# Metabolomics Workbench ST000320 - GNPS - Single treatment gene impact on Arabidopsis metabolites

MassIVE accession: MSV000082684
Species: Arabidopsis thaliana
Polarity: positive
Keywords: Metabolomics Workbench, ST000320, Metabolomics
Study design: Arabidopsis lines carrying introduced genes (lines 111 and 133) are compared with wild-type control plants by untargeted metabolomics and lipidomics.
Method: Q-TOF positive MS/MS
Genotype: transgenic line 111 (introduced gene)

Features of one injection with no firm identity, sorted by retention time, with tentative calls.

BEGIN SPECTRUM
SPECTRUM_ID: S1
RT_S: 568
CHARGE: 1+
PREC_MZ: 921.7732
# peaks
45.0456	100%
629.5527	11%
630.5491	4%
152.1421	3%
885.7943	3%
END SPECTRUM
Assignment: The ion is C59H102NO6+. The selected precursor is its M+1 isotope peak.

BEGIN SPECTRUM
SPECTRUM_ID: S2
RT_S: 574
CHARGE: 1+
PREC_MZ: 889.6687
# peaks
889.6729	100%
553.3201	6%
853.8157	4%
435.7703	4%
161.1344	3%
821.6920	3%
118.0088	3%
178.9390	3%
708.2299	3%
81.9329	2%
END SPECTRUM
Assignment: The ion is C55H94KO6+. This ion alone may not settle the call.

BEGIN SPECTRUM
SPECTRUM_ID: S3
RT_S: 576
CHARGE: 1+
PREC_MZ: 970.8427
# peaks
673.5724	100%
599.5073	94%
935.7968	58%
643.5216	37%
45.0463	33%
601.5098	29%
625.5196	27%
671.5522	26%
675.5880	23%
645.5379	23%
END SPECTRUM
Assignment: Tentative composition C61H112NO7+.

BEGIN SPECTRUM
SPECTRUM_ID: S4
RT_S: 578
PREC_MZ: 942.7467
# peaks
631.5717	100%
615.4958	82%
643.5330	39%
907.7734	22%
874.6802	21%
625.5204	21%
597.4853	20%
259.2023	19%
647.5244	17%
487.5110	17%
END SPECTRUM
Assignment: Precursor loses C5H8 to 874.6802. No confident formula. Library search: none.

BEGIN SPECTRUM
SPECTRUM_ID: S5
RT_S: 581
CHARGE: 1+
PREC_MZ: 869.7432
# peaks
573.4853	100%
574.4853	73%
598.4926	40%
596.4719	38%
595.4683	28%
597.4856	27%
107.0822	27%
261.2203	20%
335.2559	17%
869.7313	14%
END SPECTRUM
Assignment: The ion is C55H98NO6+. Class: Glycerolipids. The selected precursor is its M+1 isotope peak. (p = 0.96)

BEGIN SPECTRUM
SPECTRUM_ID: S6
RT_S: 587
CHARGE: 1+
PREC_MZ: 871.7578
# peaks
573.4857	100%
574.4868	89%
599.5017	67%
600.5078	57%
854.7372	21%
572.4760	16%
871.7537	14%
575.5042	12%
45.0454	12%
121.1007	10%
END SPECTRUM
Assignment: Tentative composition C55H100NO6+. Class: Glycerolipids. The selected precursor is its M+1 isotope peak. (p = 0.87)

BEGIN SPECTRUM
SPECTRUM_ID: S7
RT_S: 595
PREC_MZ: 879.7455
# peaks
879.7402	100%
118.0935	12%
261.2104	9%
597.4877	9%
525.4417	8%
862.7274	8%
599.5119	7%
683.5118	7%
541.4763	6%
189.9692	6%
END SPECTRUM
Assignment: Tentative composition C57H99O6+.

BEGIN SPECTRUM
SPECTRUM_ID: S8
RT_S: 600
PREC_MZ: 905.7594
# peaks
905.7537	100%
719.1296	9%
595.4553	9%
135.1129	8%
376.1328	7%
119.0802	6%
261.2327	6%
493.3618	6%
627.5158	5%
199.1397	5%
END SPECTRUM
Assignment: The ion is C59H101O6+. This ion alone may not settle the call.

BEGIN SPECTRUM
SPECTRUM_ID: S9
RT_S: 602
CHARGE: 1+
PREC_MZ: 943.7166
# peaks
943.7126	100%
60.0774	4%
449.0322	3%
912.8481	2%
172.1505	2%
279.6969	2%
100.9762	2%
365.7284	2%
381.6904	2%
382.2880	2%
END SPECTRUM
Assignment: The ion is C59H100KO6+. This ion alone may not settle the call.

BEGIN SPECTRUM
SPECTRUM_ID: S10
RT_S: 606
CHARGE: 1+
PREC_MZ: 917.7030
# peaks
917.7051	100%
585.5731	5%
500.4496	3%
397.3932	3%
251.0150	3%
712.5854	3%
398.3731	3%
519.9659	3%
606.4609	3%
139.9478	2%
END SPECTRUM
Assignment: The ion is C57H98KO6+. This ion alone may not settle the call.

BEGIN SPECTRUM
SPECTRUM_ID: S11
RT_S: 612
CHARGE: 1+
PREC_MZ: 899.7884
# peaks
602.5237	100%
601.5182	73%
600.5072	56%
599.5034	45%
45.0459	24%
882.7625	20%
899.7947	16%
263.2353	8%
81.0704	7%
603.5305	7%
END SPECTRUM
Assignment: The ion is C57H104NO6+. The selected precursor is its M+1 isotope peak.

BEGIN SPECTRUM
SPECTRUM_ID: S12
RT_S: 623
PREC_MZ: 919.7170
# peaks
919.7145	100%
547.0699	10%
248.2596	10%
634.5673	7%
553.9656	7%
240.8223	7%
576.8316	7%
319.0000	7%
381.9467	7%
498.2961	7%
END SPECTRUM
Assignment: The ion is C57H100KO6+. This ion alone may not settle the call.

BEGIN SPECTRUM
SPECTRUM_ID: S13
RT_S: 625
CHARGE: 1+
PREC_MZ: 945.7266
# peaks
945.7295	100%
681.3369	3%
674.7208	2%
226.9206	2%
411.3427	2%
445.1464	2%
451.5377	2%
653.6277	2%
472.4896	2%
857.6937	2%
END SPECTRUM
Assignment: Tentative composition C59H102KO6+. This ion alone may not settle the call.

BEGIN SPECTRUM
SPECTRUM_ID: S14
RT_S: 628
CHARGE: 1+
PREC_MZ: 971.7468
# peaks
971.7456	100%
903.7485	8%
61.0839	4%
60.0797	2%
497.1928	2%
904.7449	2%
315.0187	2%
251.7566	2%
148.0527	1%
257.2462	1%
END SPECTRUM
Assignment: The ion is C61H104KO6+. This ion alone may not settle the call.

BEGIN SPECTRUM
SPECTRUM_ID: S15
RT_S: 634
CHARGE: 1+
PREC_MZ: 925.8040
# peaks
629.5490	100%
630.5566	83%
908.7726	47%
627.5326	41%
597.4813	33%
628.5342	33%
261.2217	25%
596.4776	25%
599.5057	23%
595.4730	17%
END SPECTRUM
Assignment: The ion is C59H106NO6+. The selected precursor is its M+1 isotope peak. (p = 0.94)

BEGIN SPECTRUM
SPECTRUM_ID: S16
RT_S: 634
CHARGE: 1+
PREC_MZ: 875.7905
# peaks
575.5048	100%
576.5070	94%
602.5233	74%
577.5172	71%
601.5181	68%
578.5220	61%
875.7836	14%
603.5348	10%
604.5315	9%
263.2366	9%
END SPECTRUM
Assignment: Tentative composition C55H104NO6+.

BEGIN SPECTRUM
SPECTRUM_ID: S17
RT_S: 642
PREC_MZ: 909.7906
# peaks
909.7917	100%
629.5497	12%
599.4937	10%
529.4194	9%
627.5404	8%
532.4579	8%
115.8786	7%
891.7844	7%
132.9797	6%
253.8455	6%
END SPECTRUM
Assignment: C59H105O6+; most likely C59H104O6 as [M+H]+. No structure assigned.

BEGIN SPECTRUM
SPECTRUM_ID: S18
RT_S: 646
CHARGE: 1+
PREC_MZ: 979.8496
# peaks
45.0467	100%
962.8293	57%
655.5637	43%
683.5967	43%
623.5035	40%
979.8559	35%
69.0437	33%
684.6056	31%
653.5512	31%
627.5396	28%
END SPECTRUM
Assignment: Tentative composition C63H112NO6+. The selected precursor is its M+1 isotope peak. (p = 0.76)

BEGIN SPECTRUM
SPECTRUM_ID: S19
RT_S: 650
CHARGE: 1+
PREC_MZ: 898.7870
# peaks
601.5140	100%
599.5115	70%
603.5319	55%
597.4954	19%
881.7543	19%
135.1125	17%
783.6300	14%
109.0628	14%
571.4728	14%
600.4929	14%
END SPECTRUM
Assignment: The ion is C57H104NO6+. A better scan would help confirm this.

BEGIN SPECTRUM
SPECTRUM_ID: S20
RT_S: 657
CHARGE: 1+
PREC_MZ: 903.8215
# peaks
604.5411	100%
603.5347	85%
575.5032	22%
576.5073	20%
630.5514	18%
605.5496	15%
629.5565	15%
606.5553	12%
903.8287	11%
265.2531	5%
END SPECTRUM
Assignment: Tentative composition C57H108NO6+.

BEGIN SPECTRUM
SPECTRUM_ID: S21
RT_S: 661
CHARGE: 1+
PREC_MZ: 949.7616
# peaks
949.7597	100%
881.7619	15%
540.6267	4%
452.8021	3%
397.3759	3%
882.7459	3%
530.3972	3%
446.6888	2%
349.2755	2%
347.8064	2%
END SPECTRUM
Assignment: The ion is C59H106KO6+. This ion alone may not settle the call.

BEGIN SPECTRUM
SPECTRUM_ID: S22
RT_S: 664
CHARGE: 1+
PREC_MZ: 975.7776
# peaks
975.7802	100% C61H108KO6+ (precursor)
907.7758	32% C59H103O6+ (loss of C2H5K)
88.0729	12%
847.0735	5%
908.7437	4% C60H101KO3+•
90.8977	3%
581.4434	3%
554.5347	3%
235.8407	3%
246.1923	3%
END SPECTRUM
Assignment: Tentative composition C61H108KO6+.

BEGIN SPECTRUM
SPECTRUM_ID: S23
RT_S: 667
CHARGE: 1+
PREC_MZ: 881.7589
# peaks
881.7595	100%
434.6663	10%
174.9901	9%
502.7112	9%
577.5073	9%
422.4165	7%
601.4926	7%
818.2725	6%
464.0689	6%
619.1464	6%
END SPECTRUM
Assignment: The ion is C55H102NaO6+. This ion alone may not settle the call.

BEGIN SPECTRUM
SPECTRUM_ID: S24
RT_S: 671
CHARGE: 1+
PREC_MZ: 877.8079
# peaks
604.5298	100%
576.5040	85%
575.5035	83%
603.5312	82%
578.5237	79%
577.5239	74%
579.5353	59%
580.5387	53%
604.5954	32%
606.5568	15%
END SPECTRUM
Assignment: Tentative composition C55H106NO6+. The selected precursor is its M+1 isotope peak.

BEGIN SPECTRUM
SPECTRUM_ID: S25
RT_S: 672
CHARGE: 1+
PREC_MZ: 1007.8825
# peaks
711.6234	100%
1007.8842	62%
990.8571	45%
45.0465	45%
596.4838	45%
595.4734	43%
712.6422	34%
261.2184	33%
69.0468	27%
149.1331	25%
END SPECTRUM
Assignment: The ion is C65H116NO6+. The selected precursor is its M+1 isotope peak.

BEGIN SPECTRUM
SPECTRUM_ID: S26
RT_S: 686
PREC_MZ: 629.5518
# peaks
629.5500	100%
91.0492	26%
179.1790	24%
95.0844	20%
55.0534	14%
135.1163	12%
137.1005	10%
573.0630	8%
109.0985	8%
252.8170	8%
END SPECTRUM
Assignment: Tentative composition C41H73O4+.

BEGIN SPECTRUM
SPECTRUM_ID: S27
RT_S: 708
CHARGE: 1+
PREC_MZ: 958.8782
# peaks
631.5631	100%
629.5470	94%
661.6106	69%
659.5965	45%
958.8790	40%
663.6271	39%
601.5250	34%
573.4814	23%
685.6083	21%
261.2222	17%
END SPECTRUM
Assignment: Tentative composition C61H114NO6+. The selected precursor is its M+2 isotope peak. (p = 0.75)

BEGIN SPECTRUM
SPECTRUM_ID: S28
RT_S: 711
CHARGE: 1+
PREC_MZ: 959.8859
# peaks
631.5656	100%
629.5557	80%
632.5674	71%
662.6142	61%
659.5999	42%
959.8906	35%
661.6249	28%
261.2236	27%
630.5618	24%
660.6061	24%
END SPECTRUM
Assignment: The ion is C61H116NO6+. The selected precursor is its M+1 isotope peak. (p = 0.94)

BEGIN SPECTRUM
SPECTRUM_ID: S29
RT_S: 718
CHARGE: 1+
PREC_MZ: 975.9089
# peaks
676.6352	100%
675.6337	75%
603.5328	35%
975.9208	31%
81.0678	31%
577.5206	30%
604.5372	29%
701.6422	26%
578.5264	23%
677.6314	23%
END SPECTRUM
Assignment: The ion is C62H120NO6+. The selected precursor is its M+1 isotope peak. (p = 0.91)

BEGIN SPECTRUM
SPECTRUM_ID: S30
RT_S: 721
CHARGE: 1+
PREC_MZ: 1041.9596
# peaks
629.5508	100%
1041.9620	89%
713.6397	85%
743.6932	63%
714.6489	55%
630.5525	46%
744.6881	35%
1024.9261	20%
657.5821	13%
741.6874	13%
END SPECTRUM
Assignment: Tentative composition C67H126NO6+. The selected precursor is its M+1 isotope peak. (p = 0.87)
